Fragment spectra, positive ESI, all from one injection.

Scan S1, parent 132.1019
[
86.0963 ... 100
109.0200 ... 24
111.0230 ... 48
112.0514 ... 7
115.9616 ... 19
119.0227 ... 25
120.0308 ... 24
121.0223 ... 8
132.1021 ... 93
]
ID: C6H14NO2+; most likely C6H13NO2 as [M+H]+. No structure assigned. Elutes at 7.9 min.

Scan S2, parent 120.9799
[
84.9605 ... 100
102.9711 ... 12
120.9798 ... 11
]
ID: Likely inorganic or metal-containing ion. A better scan would help confirm this. Estimated probability 0.74. Elutes at 6.2 min.

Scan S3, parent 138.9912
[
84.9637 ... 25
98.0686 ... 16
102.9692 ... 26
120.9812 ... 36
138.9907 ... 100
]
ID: Likely inorganic or metal-containing ion. Estimated probability 0.80. Elutes at 6.3 min.

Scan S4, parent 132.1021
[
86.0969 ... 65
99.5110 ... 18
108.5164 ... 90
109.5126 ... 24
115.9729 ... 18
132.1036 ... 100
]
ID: The ion is C6H14NO2+. A better scan would help confirm this. Elutes at 7.8 min.

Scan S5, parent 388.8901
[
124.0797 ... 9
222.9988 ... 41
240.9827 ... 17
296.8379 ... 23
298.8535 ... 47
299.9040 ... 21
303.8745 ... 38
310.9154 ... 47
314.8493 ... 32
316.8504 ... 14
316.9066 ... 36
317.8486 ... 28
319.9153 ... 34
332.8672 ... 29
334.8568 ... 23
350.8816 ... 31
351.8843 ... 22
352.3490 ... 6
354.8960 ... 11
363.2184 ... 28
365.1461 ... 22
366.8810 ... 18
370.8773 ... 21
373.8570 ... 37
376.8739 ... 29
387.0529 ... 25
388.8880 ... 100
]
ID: Precursor loses H2O to 370.8773, 3 H2O to 334.8568. No formula scored well. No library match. Elutes at 5.3 min.

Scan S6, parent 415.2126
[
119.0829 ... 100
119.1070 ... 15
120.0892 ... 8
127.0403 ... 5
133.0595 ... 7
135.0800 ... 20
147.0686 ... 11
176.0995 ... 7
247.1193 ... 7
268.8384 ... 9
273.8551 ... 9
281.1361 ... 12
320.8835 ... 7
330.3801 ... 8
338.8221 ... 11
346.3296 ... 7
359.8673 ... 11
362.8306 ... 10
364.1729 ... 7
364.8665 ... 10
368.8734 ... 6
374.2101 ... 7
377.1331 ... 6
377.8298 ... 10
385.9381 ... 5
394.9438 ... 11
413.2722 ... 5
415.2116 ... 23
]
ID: Tentative composition C24H31O6+. A better scan would help confirm this. Much of the strong signal is not assigned to this ion. Elutes at 5.2 min.

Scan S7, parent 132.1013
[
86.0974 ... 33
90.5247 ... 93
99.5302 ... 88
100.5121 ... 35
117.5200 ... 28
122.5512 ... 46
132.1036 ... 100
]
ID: The ion is C6H14NO2+. A better scan would help confirm this. Much of the strong signal is not assigned to this ion. Elutes at 5.2 min.

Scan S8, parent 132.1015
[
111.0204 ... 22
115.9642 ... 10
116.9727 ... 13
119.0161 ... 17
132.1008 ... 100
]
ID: Tentative composition C6H14NO2+. Elutes at 8.3 min.

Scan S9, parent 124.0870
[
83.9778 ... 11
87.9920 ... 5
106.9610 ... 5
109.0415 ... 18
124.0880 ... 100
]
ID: Tentative composition C6H10N3+. Elutes at 6.6 min.

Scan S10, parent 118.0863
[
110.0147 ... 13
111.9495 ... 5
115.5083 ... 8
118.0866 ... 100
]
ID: Tentative composition C5H12NO2+. A better scan would help confirm this. Elutes at 5.1 min.

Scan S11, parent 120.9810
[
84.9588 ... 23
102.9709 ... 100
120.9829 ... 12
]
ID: Probably not a sample metabolite as such: calcium adduct ion, CaCH5O4+. A better scan would help confirm this. Estimated probability 0.81. Elutes at 6.1 min.

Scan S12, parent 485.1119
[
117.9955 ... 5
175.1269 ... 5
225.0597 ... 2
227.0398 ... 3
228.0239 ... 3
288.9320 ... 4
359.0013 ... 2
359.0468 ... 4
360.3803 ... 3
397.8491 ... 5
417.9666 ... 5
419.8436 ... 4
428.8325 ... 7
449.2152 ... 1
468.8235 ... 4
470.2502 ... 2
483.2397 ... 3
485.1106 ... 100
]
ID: Tentative composition C23H21F3N2NaO3S+. Another ion of the same compound would help confirm this. Elutes at 7.0 min.

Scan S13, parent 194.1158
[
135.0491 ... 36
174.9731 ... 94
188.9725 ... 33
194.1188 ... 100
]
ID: Tentative composition C11H16NO2+. A better scan would help confirm this. Much of the strong signal is not assigned to this ion. Elutes at 6.7 min.

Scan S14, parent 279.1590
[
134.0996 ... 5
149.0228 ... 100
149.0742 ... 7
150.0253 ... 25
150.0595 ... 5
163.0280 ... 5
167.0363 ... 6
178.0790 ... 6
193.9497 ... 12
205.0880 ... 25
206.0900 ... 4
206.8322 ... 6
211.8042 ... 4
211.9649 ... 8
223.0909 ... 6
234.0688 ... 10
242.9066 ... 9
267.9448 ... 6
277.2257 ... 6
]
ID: C16H23O4+; most likely C16H22O4 as [M+H]+. No structure assigned. Class: Benzene and substituted derivatives. A better scan would help confirm this. Estimated probability 0.91. Elutes at 6.3 min.
Chance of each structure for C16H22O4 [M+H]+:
- Dibutyl phthalate, CCCCOC(=O)c1ccccc1C(=O)OCCCC 9%
- 2-O-butan-2-yl 1-O-butyl benzene-1,2-dicarboxylate, CCCCOC(=O)c1ccccc1C(=O)OC(C)CC 5%
- Diisobutyl phthalate, CC(C)COC(=O)c1ccccc1C(=O)OCC(C)C 3%
- Octyl hydrogen phthalate, CCCCCCCCOC(=O)c1ccccc1C(=O)O 3%
- something else 80%
Peak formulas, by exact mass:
- 149.0228 = C8H5O3+
- 205.0880 = C12H13O3+ loss of C4H10O

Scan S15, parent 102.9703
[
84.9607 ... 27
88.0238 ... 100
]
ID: Likely inorganic or metal-containing ion. A better scan would help confirm this. Estimated probability 0.78. Elutes at 5.9 min.

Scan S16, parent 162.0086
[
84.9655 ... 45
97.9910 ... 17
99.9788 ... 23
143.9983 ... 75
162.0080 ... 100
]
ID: Likely inorganic or metal-containing ion. A better scan would help confirm this. Estimated probability 0.74. Elutes at 6.2 min.

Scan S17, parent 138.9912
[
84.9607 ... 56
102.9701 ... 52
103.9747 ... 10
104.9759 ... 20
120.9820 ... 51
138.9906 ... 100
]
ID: Probably not a sample metabolite as such: calcium adduct ion, CaCH7O5+. Estimated probability 0.79. Elutes at 5.7 min.

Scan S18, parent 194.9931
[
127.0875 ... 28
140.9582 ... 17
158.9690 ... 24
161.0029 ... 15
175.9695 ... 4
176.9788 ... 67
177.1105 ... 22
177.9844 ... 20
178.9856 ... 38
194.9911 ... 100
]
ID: Likely inorganic or metal-containing ion. A better scan would help confirm this. Estimated probability 0.71. Elutes at 5.0 min.

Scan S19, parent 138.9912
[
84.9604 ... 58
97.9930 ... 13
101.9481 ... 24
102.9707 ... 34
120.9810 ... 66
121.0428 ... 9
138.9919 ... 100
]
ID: Probably not a sample metabolite as such: calcium adduct ion, CaCH7O5+. Estimated probability 0.79. Elutes at 5.0 min.

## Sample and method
Mass spectrometer: maXis
Study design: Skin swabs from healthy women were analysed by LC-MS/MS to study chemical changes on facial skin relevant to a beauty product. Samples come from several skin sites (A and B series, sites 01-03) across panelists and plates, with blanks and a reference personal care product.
This injection: run type: pooled QC; method: C18 reverse phase, ESI positive, maXis
Study: Shiseido skin samples
